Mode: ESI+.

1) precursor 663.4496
[251.0442,122]|[327.0754,296]|[383.1370,334]|[384.1402,140]|[439.2015,352] <C26H32O4P+>|[440.2071,172]|[495.2653,686] <C30H40O4P+>|[496.2693,297]|[551.2771,81]|[551.3258,307] <C34H48O4P+>|[552.3331,152] <C34H49O4P+•>|[607.3863,265] <C38H56O4P+>|[608.3922,197]|[663.4531,999] <C42H64O4P+ (precursor)>
Call: Likely Tris(2,4-di-tert-butylphenyl)phosphate, CC(C)(C)c1ccc(OP(=O)(Oc2ccc(C(C)(C)C)cc2C(C)(C)C)Oc2ccc(C(C)(C)C)cc2C(C)(C)C)c(C(C)(C)C)c1 (C42H63O4P, [M+H]+). A better scan would help confirm this. Confidence 0.75. Observed at 10.3 min.
Ranked candidates for C42H63O4P [M+H]+: Tris(2,4-di-tert-butylphenyl)phosphate, CC(C)(C)c1ccc(OP(=O)(Oc2ccc(C(C)(C)C)cc2C(C)(C)C)Oc2ccc(C(C)(C)C)cc2C(C)(C)C)c(C(C)(C)C)c1 0.75; none of these 0.25

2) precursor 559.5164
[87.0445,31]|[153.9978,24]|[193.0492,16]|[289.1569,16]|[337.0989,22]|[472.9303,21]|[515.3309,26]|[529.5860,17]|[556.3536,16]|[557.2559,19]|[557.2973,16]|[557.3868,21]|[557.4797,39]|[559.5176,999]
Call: Composition C34H68N2NaO2+; not identified further. Another ion of the same compound would help confirm this. Observed at 10.4 min.

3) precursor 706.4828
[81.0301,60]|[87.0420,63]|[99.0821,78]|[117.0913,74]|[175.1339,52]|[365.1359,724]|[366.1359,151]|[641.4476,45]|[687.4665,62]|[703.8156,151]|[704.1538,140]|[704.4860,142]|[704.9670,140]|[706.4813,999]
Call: Small ions: 117.0913 C6H13O2+. No confident formula. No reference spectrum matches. Observed at 10.4 min.

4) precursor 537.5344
[254.2482,31]|[281.2944,179] <C18H37N2+>|[282.2795,999] <C18H36NO+>|[283.2829,169]|[284.2882,25]|[299.3071,207]|[300.3116,59]|[310.3048,24]|[537.5361,491] <C34H69N2O2+ (precursor)>
Call: [M+H]+ of C34H68N2O2; a weak lead is N-[2-(hexadecanoylamino)ethyl]hexadecanamide, CCCCCCCCCCCCCCCC(=O)NCCNC(=O)CCCCCCCCCCCCCCC or something close to it. Confidence 0.68. Observed at 10.5 min.
Ranked candidates for C34H68N2O2 [M+H]+: N-[2-(hexadecanoylamino)ethyl]hexadecanamide, CCCCCCCCCCCCCCCC(=O)NCCNC(=O)CCCCCCCCCCCCCCC 0.68; none of these 0.32

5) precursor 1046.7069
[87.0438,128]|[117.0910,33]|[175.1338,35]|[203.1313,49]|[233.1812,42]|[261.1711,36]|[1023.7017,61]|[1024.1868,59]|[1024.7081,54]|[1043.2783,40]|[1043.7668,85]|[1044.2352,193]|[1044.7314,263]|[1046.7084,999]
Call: Small ions: 117.0910 C6H13O2+, 87.0438 C4H7O2+. No confident formula. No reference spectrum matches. Observed at 10.5 min.

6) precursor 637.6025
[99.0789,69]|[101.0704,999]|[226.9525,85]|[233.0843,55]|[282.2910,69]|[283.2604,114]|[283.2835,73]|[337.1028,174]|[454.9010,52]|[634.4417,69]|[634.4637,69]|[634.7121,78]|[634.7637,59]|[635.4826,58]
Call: Likely inorganic or metal-containing ion. A better scan would help confirm this. Confidence 0.63. Observed at 10.5 min.

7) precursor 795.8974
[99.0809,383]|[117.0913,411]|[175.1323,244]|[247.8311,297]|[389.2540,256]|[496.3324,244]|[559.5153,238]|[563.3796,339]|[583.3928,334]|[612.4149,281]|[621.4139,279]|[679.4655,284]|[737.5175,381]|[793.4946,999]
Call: Small ions: 117.0913 C6H13O2+, 99.0809 C6H11O+. No confident formula. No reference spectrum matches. Observed at 10.5 min.

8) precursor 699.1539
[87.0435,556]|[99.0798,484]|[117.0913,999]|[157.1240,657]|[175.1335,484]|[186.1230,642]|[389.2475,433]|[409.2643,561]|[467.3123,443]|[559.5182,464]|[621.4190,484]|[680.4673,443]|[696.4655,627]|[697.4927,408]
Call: Small ions: 117.0913 C6H13O2+, 87.0435 C4H7O2+. No confident formula. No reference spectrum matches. Observed at 10.5 min.

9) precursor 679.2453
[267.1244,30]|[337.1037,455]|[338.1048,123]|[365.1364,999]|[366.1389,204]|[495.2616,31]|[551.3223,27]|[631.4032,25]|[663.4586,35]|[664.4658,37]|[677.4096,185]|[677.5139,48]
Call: Best ion formula, uncertain: C35H35N8O5S+. A better scan would help confirm this. Confidence 0.73. Observed at 10.6 min.
Ranked candidates for C35H34N8O5S [M+H]+: [C-]#[N+]C(=Cc1cc2c(s1)-c1ccc(N(C)CCOC(=O)NCc3ccc(COc4nc(N)nc5nc[nH]c45)cc3)cc1C2(C)C)C(=O)OC 0.13; COC(=O)C(C#N)=Cc1cc2c(s1)-c1ccc(N(C)CCOC(=O)NCc3ccc(COc4nc(N)nc5nc[nH]c45)cc3)cc1C2(C)C 0.06; none of these 0.81

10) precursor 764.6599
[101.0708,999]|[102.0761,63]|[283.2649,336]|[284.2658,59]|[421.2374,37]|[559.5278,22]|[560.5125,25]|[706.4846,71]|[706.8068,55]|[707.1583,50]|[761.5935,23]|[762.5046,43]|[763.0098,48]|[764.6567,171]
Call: Best ion formula, uncertain: C43H90NO9+. Much of the strong signal is not assigned to this ion. Observed at 10.6 min.

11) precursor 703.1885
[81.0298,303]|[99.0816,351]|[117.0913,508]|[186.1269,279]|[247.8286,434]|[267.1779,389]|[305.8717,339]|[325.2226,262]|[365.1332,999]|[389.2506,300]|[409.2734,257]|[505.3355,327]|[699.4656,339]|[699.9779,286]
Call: Small ions: 117.0913 C6H13O2+. No confident formula. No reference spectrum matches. Observed at 10.6 min.

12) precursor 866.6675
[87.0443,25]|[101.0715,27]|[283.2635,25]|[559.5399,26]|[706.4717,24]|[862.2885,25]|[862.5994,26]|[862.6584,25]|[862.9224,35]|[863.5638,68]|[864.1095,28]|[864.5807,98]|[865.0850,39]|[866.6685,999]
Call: Best ion formula, uncertain: C48H93NNaO10+. Another ion of the same compound would help confirm this. Observed at 10.6 min.

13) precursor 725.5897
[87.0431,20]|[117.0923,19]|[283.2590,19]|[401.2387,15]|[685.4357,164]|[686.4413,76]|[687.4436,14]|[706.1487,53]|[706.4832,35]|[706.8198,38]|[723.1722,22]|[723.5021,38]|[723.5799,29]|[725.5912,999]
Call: Small ions: 87.0431 C4H7O2+. No confident formula. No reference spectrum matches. Observed at 10.6 min.

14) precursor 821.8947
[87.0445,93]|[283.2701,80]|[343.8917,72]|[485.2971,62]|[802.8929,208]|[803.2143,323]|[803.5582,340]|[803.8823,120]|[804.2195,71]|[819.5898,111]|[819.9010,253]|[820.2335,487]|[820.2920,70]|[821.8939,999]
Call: Mass differences fit H2O to 803.8823. Small ions: 87.0445 C4H7O2+. No confident formula. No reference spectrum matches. Observed at 10.6 min.

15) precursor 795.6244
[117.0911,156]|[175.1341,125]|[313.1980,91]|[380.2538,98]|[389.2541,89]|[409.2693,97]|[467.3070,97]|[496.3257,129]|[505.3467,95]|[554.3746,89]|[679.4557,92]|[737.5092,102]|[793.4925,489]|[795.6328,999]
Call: Small ions: 117.0911 C6H13O2+. No confident formula. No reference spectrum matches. Observed at 10.7 min.

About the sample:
Organism: Homo sapiens
MS platform: maXis
Sample metadata: material: feces
Title: Danone fermentation study
